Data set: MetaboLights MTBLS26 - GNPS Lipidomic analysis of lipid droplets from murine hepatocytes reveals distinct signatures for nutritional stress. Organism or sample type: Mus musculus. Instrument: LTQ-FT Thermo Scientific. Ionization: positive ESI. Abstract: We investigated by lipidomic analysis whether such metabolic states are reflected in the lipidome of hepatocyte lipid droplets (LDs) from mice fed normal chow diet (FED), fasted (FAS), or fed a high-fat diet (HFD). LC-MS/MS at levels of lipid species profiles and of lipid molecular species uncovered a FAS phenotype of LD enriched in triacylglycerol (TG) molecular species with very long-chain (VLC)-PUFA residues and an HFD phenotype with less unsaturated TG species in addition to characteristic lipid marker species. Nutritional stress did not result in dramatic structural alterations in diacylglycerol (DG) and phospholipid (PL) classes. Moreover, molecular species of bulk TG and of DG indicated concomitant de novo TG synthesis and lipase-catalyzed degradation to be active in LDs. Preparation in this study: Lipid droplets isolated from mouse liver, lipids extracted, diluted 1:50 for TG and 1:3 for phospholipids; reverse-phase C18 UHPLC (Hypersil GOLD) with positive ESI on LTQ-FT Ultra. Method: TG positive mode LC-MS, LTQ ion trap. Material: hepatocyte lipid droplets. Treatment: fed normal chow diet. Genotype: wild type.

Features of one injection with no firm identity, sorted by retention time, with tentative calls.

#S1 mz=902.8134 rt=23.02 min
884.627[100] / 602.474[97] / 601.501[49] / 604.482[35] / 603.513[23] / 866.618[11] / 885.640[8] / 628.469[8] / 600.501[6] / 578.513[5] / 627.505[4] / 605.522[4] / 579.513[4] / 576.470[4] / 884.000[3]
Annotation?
Tentative composition C57H108NO6+. Much of the strong signal is not assigned to this ion.

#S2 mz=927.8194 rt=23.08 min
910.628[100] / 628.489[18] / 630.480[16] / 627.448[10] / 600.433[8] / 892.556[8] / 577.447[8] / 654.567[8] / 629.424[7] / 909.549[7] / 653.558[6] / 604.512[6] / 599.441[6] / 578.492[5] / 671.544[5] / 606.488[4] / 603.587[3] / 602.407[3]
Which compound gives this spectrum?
Tentative composition C63H107O4+. Much of the strong signal is not assigned to this ion.

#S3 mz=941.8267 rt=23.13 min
601.548[100] (C35H73N2O5+) / 895.704[73] / 577.568[70] / 575.413[44] / 659.479[21] / 671.349[12] / 685.413[10] / 913.767[8] / 319.279[8] / 912.949[8] / 633.583[6] / 537.580[6] / 631.854[5]
Which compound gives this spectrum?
Tentative composition C59H109N2O6+. This ion alone may not settle the call. Confidence 0.67.

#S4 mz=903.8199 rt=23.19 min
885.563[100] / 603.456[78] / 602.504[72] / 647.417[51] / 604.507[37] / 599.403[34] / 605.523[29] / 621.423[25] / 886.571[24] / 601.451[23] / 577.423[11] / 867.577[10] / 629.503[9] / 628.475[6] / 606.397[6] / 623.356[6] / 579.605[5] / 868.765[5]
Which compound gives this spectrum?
Tentative composition C57H108NO6+. What was isolated is the M+1 isotope of that ion.

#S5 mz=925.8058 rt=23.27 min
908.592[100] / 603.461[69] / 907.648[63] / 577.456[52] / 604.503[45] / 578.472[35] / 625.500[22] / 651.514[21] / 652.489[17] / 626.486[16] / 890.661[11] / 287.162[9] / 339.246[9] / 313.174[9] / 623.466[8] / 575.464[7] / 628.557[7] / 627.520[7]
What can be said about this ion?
Tentative composition C59H106NO6+. What was isolated is the M+1 isotope of that ion.

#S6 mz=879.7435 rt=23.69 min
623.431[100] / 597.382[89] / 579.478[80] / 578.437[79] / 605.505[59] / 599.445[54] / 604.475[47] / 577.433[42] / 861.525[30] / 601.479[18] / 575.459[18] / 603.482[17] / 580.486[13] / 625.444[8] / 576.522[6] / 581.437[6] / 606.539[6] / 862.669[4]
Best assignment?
Tentative composition C57H99O6+. Much of the strong signal is not assigned to this ion.

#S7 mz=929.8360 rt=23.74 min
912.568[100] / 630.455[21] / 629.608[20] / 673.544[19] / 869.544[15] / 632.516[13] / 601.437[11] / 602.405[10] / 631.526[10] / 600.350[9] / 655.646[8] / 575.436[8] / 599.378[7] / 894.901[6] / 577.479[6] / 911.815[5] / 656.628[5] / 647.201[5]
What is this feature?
Tentative composition C59H110NO6+. What was isolated is the M+1 isotope of that ion.

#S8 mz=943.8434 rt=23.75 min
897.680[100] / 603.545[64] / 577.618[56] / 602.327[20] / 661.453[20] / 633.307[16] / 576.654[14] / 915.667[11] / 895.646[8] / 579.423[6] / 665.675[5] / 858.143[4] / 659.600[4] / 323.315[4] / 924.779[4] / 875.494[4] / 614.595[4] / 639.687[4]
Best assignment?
Tentative composition C59H111N2O6+. This ion alone may not settle the call. Much of the strong signal is not assigned to this ion.

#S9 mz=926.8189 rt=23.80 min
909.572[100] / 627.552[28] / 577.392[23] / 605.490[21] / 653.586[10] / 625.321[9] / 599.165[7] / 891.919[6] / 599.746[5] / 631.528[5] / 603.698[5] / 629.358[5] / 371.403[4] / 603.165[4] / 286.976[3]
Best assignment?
Tentative composition C59H108NO6+. Much of the strong signal is not assigned to this ion.

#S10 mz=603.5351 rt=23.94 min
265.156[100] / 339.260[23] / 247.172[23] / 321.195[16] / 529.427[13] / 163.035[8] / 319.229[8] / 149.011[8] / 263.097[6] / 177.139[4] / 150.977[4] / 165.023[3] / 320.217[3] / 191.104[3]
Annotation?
Tentative composition C39H71O4+.

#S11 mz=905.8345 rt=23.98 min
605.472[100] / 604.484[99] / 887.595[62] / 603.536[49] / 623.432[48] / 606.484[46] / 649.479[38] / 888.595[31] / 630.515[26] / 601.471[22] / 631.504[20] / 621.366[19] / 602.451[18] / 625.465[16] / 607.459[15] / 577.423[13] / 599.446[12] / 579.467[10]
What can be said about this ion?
Tentative composition C57H110NO6+. What was isolated is the M+1 isotope of that ion.

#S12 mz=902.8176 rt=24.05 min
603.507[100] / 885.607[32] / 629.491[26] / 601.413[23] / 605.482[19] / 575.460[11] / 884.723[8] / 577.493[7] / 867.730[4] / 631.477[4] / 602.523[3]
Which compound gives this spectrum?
Tentative composition C57H108NO6+. Much of the strong signal is not assigned to this ion.

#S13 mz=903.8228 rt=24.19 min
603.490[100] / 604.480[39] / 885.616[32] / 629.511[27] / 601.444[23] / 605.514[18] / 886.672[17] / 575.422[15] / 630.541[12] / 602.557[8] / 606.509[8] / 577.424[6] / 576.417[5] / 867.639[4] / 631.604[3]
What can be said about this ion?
Tentative composition C57H108NO6+. What was isolated is the M+1 isotope of that ion.

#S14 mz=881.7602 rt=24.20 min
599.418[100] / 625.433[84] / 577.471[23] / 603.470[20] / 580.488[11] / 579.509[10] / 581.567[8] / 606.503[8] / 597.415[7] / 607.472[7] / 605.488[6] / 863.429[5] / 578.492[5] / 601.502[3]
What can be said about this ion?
Tentative composition C57H101O6+. This ion alone may not settle the call. Much of the strong signal is not assigned to this ion.

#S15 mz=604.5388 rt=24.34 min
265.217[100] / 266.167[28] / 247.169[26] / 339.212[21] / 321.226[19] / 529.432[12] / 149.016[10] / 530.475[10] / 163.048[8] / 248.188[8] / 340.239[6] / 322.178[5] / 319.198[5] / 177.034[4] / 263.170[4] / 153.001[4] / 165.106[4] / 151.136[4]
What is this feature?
Tentative composition C39H71O4+. What was isolated is the M+1 isotope of that ion. Confidence 0.51.

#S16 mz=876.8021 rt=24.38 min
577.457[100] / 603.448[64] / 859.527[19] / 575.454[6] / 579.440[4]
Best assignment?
Tentative composition C55H106NO6+. This scan alone may not settle the call. Much of the strong signal is not assigned to this ion.

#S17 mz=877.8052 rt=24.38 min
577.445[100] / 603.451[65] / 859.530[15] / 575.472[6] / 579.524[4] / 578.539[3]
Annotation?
Tentative composition C55H106NO6+. What was isolated is the M+1 isotope of that ion.

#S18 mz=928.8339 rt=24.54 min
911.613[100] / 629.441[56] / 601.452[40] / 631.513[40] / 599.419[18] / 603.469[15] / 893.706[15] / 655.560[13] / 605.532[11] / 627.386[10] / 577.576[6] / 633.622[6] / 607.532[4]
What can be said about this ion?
Tentative composition C59H110NO6+. Much of the strong signal is not assigned to this ion.

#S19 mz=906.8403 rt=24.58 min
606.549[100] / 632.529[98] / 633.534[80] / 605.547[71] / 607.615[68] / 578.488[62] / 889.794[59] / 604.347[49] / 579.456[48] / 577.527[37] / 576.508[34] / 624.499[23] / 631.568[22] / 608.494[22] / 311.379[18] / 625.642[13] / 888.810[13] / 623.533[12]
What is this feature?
Tentative composition C57H112NO6+. Much of the strong signal is not assigned to this ion.

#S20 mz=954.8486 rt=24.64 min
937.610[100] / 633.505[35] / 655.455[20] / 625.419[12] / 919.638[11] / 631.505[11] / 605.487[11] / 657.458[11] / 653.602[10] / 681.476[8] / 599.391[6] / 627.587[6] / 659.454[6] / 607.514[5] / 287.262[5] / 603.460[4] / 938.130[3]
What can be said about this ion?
Tentative composition C61H112NO6+. Much of the strong signal is not assigned to this ion.

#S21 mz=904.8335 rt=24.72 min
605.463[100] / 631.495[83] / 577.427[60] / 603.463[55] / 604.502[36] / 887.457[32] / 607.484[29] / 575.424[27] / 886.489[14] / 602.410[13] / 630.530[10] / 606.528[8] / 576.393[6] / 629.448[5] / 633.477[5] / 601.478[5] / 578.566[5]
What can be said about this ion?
Tentative composition C57H110NO6+. This scan alone may not settle the call. Much of the strong signal is not assigned to this ion.

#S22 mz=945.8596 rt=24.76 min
899.662[100] / 645.633[96] (C42H81N2O2+) / 605.548[91] / 927.711[82] / 928.749[74] / 577.540[59] / 601.519[48] / 579.661[30] / 646.603[25] (C38H80NO6+) / 647.700[24] / 629.626[22] (C43H81O2+) / 661.397[20] / 589.512[16] (C33H69N2O6+) / 644.670[14] (C44H86NO+) / 602.647[14] / 924.194[12] / 688.597[12] / 815.497[11]
Which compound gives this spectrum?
Tentative composition C59H113N2O6+. This ion alone may not settle the call. Confidence 0.69.

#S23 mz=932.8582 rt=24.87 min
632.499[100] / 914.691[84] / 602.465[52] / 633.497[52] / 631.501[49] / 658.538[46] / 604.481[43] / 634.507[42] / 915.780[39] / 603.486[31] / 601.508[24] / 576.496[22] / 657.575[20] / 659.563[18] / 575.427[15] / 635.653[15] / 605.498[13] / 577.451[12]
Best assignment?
Tentative composition C59H114NO6+. This scan alone may not settle the call. Much of the strong signal is not assigned to this ion.

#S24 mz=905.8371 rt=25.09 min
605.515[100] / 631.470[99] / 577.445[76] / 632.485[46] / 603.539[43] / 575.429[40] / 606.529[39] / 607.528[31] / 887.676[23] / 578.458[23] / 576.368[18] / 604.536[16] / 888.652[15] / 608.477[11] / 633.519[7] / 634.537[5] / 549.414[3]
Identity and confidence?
Tentative composition C57H110NO6+. What was isolated is the M+1 isotope of that ion.

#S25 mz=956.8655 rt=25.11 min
939.675[100] / 657.584[74] (C43H77O4+) / 601.505[50] / 659.624[43] (C40H83O6+) / 629.618[20] (C43H81O2+) / 599.565[12] (C37H75O5+) / 921.886[7] / 627.458[4] / 631.721[4] / 603.733[4] / 685.671[3] / 311.271[3]
Identity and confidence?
Tentative composition C61H114NO6+. Likely class: Glycerolipids. Confidence 0.87.
